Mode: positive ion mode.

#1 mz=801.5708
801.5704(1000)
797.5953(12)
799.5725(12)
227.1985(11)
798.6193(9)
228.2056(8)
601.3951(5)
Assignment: Ion formula probably C42H82NaO12+. A better scan would help confirm this. Observed at 8.7 min.

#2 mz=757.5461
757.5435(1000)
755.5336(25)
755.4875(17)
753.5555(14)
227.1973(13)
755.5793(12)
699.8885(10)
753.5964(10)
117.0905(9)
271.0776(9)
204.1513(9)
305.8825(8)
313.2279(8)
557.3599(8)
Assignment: Ion formula probably C40H78NaO11+. This ion alone may not settle the call. Observed at 8.8 min.

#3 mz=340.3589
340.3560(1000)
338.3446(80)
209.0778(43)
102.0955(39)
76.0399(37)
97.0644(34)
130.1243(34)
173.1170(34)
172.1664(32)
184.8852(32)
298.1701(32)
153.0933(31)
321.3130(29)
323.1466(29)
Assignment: Ion formula probably C22H46NO+. A better scan would help confirm this. Observed at 8.8 min.

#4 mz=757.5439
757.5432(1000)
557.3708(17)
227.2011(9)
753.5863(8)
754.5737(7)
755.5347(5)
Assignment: Ion formula probably C40H78NaO11+. This ion alone may not settle the call. Observed at 8.8 min.

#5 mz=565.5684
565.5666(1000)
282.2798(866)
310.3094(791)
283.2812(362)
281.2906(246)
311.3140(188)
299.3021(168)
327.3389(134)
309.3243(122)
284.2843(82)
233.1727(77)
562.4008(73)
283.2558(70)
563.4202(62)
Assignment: Composition C36H73N2O2+; not identified further. A better scan would help confirm this. Observed at 8.8 min.

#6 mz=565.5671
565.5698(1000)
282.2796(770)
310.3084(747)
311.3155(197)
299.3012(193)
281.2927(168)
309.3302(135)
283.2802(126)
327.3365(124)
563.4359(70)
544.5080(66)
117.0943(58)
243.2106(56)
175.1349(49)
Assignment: Formula candidates: C36H73N2O2+ (41% of fragment height). Observed at 8.8 min.

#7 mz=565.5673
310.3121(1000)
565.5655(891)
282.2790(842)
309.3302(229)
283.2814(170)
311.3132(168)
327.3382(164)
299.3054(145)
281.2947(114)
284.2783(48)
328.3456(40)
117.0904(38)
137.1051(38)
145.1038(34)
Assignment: Composition C36H73N2O2+; not identified further. A better scan would help confirm this. Observed at 8.8 min.

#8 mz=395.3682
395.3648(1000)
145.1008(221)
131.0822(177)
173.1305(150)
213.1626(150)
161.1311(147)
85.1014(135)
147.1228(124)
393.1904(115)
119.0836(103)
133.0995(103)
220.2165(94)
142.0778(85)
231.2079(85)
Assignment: Ion formula probably C29H47+. A better scan would help confirm this. Observed at 8.9 min.

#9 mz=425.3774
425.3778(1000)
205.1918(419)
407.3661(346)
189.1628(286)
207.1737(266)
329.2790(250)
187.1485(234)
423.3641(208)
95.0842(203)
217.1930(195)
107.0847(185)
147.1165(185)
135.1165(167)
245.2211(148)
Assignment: Composition C30H49O+; not identified further. Observed at 9.1 min.

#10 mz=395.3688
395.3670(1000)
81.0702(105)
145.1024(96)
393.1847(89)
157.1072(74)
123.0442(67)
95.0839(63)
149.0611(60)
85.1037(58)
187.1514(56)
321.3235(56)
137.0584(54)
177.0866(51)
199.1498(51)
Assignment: Ion formula probably C29H47+. A better scan would help confirm this. Observed at 9.1 min.

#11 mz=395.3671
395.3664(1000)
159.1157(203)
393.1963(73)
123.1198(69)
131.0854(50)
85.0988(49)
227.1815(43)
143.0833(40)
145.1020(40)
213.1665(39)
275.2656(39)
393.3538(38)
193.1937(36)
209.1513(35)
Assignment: Composition C29H47+; not identified further. A better scan would help confirm this. Observed at 9.1 min.

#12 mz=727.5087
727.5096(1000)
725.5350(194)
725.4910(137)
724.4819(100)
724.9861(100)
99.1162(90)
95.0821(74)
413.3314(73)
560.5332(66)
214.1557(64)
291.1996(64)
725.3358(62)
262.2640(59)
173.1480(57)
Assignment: Fragments with one fitting formula: 99.1162 C7H15+. Observed at 9.1 min.

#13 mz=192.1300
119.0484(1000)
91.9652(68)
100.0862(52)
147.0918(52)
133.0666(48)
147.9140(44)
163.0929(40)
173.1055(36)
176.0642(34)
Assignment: Not annotated. Observed at 9.3 min.

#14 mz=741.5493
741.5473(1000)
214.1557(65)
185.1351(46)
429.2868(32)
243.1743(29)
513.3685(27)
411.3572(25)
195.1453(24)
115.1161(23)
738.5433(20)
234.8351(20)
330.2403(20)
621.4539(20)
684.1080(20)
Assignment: No confident match or formula. Observed at 9.3 min.

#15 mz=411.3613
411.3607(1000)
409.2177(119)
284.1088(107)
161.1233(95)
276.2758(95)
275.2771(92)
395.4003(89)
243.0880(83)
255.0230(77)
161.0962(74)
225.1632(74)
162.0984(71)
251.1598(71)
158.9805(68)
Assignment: Ion formula probably C29H47O+. A better scan would help confirm this. Observed at 9.5 min.

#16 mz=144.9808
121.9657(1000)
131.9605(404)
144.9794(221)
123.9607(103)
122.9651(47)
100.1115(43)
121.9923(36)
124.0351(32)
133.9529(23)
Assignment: Reads as inorganic or metal-containing ion. Confidence 0.80. Observed at 9.5 min.

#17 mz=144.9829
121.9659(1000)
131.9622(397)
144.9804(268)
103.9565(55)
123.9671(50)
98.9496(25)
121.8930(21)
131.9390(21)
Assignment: Reads as inorganic or metal-containing ion. Confidence 0.80. Observed at 9.6 min.

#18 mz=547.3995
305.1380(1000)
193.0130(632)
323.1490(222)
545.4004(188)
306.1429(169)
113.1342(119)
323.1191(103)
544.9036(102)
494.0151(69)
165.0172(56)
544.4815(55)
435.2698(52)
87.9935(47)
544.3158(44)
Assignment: C33H55O6+; most likely C33H54O6 as [M+H]+. No structure assigned. Confidence 0.94. Observed at 9.6 min.
Chance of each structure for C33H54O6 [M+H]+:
- Tris(2-ethylhexyl)trimellitate, CCCCC(CC)COC(=O)c1ccc(C(=O)OCC(CC)CCCC)c(C(=O)OCC(CC)CCCC)c1: 0.27
- trioctyl benzene-1,2,4-tricarboxylate, CCCCCCCCOC(=O)c1ccc(C(=O)OCCCCCCCC)c(C(=O)OCCCCCCCC)c1: 0.19
- tris(6-methylheptyl) benzene-1,2,4-tricarboxylate, CC(C)CCCCCOC(=O)c1ccc(C(=O)OCCCCCC(C)C)c(C(=O)OCCCCCC(C)C)c1: 0.05
- trioctan-2-yl benzene-1,2,4-tricarboxylate, CCCCCCC(C)OC(=O)c1ccc(C(=O)OC(C)CCCCCC)c(C(=O)OC(C)CCCCCC)c1: 0.04
- something else: 0.45
Peak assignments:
- 165.0172 = C8H5O4+
- 193.0130 = C9H5O5+
- 305.1380 = C17H21O5+
- 323.1490 = C17H23O6+

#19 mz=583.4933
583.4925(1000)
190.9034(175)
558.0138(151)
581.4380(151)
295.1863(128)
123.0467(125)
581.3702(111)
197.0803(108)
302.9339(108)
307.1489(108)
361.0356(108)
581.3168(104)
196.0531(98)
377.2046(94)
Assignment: Ion formula probably C33H68NaO6+. This ion alone may not settle the call. Observed at 9.7 min.

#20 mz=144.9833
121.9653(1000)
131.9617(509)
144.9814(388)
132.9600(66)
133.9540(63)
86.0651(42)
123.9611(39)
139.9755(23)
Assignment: Reads as inorganic or metal-containing ion. Confidence 0.80. Observed at 9.7 min.

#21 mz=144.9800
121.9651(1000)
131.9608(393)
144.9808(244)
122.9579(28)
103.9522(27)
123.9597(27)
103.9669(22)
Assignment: Reads as inorganic or metal-containing ion. Confidence 0.80. Observed at 9.8 min.

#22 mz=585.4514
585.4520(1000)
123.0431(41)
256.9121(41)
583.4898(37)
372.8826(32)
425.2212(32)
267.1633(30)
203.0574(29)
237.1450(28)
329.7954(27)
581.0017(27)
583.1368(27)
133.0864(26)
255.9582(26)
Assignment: Ion formula probably C37H61O5+. Observed at 9.8 min.

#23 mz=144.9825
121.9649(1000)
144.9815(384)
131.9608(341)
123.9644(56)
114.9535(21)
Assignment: Reads as inorganic or metal-containing ion. Confidence 0.80. Observed at 9.9 min.

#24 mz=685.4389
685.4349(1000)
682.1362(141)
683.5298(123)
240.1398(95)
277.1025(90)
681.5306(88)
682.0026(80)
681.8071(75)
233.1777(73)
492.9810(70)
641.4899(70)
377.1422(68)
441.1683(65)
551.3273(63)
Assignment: Ion formula probably C42H63NaO4P+. This ion alone may not settle the call. Observed at 10.0 min.

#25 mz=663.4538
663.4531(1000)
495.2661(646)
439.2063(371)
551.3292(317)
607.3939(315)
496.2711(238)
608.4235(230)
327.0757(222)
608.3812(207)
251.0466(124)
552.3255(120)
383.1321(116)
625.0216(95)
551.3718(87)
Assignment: Tentatively Tris(2,4-di-tert-butylphenyl)phosphate, CC(C)(C)c1ccc(OP(=O)(Oc2ccc(C(C)(C)C)cc2C(C)(C)C)Oc2ccc(C(C)(C)C)cc2C(C)(C)C)c(C(C)(C)C)c1 or a related isomer (C42H63O4P, [M+H]+). Observed at 10.0 min.

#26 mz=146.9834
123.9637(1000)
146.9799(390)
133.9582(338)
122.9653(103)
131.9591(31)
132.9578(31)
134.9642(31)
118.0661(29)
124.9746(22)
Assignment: Reads as inorganic or metal-containing ion. Confidence 0.80. Observed at 10.2 min.

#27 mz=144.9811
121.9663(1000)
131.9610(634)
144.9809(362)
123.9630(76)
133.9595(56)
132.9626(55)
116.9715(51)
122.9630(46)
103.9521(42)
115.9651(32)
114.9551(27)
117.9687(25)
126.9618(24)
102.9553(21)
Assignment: Reads as inorganic or metal-containing ion. Confidence 0.80. Observed at 10.2 min.

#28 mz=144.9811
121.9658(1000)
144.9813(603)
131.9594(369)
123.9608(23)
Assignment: Reads as inorganic or metal-containing ion. Confidence 0.80. Observed at 10.3 min.

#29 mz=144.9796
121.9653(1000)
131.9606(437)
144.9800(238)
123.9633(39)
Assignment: Reads as inorganic or metal-containing ion. Confidence 0.80. Observed at 10.3 min.

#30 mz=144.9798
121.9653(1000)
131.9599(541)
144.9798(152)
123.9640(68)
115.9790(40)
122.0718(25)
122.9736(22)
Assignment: Reads as inorganic or metal-containing ion. Confidence 0.80. Observed at 10.3 min.
